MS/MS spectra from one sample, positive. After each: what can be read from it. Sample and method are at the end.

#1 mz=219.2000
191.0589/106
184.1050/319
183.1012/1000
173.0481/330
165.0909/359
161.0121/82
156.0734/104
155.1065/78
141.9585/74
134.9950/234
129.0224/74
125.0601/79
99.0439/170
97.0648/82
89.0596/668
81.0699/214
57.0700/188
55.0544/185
No confident formula. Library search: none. Eluted at 3.9 min.

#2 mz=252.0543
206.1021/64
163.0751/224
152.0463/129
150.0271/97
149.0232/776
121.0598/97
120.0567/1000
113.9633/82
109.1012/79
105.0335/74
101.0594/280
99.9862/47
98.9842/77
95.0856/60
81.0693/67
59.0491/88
Fragments with one fitting formula: 95.0856 C7H11+, 81.0693 C6H9+, 59.0491 C3H7O+. No confident formula. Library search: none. Eluted at 4.0 min.

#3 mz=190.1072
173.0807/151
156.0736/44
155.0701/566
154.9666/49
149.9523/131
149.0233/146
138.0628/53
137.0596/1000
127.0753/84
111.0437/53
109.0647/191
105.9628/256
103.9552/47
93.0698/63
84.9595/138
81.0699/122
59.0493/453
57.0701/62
C8H16NO4+; most likely C8H12O4 as [M+NH4]+. No structure assigned. Estimated probability 0.86. Eluted at 4.1 min.
Peaks:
  m/z 57.0701 C4H9+ loss of C4H7NO4
  m/z 59.0493 C3H7O+ loss of C5H9NO3
  m/z 81.0699 C6H9+ loss of C2H7NO4
  m/z 93.0698 C7H9+ loss of CH7NO4
  m/z 109.0647 C7H9O+ loss of CH7NO3
  m/z 111.0437 C6H7O2+ loss of C2H9NO2
  m/z 127.0753 C7H11O2+ loss of CH5NO2
  m/z 137.0596 C8H9O2+ loss of 2 H2O + NH3
  m/z 155.0701 C8H11O3+ loss of H2O + NH3
  m/z 173.0807 C8H13O4+ loss of NH3

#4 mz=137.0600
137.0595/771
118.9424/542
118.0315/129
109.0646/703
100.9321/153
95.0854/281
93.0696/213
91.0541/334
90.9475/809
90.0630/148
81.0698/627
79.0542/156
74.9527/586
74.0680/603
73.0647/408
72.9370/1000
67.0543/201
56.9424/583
Ion formula probably C8H9O2+. Some main peaks are unassigned, so the spectrum may be mixed. Eluted at 4.1 min.

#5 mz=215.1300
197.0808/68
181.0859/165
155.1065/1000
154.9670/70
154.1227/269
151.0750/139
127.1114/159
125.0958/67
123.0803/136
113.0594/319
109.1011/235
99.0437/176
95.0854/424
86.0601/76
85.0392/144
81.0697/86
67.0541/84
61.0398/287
Fragments with one fitting formula: 154.1227 C9H16NO+, 109.1011 C8H13+, 95.0854 C7H11+, 81.0697 C6H9+, 67.0541 C5H7+. No confident formula. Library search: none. Eluted at 4.1 min.

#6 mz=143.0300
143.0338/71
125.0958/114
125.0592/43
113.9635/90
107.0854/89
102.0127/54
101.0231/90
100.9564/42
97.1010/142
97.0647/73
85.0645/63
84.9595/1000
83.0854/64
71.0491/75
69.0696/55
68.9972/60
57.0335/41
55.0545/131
Fragments with one fitting formula: 71.0491 C4H7O+. No confident formula. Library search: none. Eluted at 4.1 min.

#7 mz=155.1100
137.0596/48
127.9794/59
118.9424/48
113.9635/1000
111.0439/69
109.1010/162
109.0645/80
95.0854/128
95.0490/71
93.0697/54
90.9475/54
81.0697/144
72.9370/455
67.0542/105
No confident formula. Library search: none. Eluted at 4.1 min.

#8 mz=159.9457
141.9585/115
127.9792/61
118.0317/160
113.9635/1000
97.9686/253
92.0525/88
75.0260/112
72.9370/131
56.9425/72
Reads as inorganic or metal-containing ion. Estimated probability 0.80. Eluted at 4.2 min.

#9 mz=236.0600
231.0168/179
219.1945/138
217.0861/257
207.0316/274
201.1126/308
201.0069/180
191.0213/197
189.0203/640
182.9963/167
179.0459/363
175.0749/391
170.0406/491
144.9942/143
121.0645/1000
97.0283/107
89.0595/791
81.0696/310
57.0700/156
Fragments with one fitting formula: 121.0645 C8H9O+, 97.0283 C5H5O2+, 89.0595 C4H9O2+, 81.0696 C6H9+, 57.0700 C4H9+. Commonly read as 89.0595 (polyethylene glycol unit), though other structures fit. No confident formula. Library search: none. Eluted at 4.3 min.

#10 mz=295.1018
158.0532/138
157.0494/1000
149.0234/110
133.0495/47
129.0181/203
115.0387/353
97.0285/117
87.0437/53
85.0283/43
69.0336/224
Ion formula probably C11H19O9+. Estimated probability 0.53. Eluted at 4.4 min.
Peaks:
  m/z 69.0336 C4H5O+
  m/z 85.0283 C4H5O2+
  m/z 87.0437 C4H7O2+
  m/z 97.0285 C5H5O2+ loss of C6H14O7
  m/z 115.0387 C5H7O3+ loss of C6H12O6
  m/z 129.0181 C5H5O4+ loss of C6H14O5
  m/z 133.0495 C5H9O4+ loss of C6H10O5
  m/z 149.0234 C8H5O3+ loss of C3H14O6
  m/z 157.0494 C7H9O4+ loss of C4H10O5

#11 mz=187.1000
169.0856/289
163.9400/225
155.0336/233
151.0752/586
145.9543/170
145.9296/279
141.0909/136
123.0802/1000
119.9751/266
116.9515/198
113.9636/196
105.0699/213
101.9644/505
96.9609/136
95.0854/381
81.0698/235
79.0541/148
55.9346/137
Fragments with one fitting formula: 95.0854 C7H11+, 81.0698 C6H9+, 79.0541 C6H7+. No confident formula. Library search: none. Eluted at 4.4 min.

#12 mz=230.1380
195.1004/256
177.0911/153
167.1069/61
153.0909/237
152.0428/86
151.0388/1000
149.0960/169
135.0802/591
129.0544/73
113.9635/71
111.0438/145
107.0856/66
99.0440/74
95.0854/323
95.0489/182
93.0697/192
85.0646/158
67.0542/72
C11H20NO4+; most likely C11H16O4 as [M+NH4]+. No structure assigned. Estimated probability 0.90. Eluted at 4.4 min.
Peaks:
  m/z 67.0542 C5H7+ loss of C6H13NO4
  m/z 85.0646 C5H9O+ loss of C6H11NO3
  m/z 93.0697 C7H9+ loss of C4H11NO4
  m/z 95.0489 C6H7O+ loss of C5H13NO3
  m/z 95.0854 C7H11+ loss of C4H9NO4
  m/z 99.0440 C5H7O2+ loss of C6H13NO2
  m/z 107.0856 C8H11+ loss of C3H9NO4
  m/z 111.0438 C6H7O2+ loss of C5H13NO2
  m/z 129.0544 C6H9O3+ loss of C5H11NO
  m/z 135.0802 C9H11O+ loss of C2H9NO3
  m/z 149.0960 C10H13O+ loss of CH7NO3
  m/z 153.0909 C9H13O2+ loss of C2H7NO2
  m/z 167.1069 C10H15O2+ loss of CH5NO2
  m/z 177.0911 C11H13O2+ loss of 2 H2O + NH3
  m/z 195.1004 C11H15O3+ loss of H2O + NH3

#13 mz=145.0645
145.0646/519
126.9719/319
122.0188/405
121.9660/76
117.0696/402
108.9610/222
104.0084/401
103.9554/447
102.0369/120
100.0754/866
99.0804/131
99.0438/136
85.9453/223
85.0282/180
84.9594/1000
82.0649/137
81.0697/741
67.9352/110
Composition C10H9O+; not identified further. This ion alone may not settle the call. Some main peaks are unassigned, so the spectrum may be mixed. Eluted at 4.5 min.

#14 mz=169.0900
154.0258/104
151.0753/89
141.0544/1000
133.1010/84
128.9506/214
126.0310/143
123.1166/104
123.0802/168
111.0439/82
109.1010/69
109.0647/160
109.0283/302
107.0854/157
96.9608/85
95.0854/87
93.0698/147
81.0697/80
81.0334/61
Fragments with one fitting formula: 123.1166 C9H15+, 109.1010 C8H13+, 107.0854 C8H11+, 95.0854 C7H11+, 93.0698 C7H9+. No confident formula. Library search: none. Eluted at 4.6 min.

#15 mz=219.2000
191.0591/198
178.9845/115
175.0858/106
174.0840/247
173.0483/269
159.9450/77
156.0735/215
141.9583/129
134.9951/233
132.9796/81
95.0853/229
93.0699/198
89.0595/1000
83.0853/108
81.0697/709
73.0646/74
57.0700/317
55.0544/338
No confident formula. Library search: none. Eluted at 4.6 min.

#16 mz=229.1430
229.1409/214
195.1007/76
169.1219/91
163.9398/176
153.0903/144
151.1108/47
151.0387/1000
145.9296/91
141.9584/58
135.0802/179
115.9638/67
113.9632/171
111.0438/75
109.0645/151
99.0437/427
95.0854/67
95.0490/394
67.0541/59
Ion formula probably C12H21O4+. Eluted at 4.7 min.

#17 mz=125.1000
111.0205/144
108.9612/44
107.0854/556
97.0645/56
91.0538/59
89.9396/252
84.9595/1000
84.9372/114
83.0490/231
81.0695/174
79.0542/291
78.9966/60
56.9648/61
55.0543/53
No confident formula. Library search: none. Eluted at 4.7 min.

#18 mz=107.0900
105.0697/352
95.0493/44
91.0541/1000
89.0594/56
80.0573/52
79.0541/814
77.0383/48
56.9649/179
No confident formula. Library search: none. Eluted at 4.8 min.

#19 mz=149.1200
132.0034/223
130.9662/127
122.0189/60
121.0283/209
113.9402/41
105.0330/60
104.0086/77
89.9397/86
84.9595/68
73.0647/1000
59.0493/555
No confident formula. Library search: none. Eluted at 4.8 min.

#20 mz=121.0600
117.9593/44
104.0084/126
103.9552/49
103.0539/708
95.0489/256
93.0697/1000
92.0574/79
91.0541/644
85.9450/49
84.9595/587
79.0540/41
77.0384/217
No confident formula. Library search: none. Eluted at 5.0 min.

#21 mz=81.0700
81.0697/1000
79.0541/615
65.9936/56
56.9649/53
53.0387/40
Ion formula probably C6H9+. May be an in-source fragment. Eluted at 5.0 min.

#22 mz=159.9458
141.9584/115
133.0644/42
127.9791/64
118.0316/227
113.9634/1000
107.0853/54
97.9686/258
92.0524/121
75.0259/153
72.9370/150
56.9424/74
Reads as inorganic or metal-containing ion. Estimated probability 0.80. Eluted at 5.1 min.

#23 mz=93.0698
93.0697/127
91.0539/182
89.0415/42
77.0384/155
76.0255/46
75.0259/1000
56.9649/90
Composition C7H9+; not identified further. Some main peaks are unassigned, so the spectrum may be mixed. Eluted at 5.1 min.

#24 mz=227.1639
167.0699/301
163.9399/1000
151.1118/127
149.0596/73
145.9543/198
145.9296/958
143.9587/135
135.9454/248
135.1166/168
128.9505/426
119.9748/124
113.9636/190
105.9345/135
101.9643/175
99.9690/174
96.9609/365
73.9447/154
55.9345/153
Reads as inorganic or metal-containing ion. Estimated probability 0.80. Eluted at 5.2 min.

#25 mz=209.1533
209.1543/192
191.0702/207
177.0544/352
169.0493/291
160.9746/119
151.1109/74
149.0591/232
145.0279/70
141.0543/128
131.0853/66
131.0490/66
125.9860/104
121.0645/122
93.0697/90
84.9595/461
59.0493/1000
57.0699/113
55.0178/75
Composition C13H21O2+; not identified further. Some main peaks are unassigned, so the spectrum may be mixed. Eluted at 5.2 min.

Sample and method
The study covers: Bacteria, Fungi
Instrument: Q Exactive Plus
Method: reverse phase LC-MS/MS, Q Exactive Plus
Extract: 50% methanol soak
Material: wood shavings extract
Title: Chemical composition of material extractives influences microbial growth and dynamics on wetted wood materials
